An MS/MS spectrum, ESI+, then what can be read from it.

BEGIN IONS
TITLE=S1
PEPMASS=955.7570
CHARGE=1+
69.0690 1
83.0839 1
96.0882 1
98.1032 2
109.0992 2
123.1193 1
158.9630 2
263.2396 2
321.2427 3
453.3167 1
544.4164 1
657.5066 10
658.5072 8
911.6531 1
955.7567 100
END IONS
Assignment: Ion formula probably C57H104NaO9+. It comes off at 12.7 min.

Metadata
Acquired on: 6545 Q-TOF LC/MS
Run details: method: Agilent 6545 Q-TOF LC/MS; run type: blank
Project: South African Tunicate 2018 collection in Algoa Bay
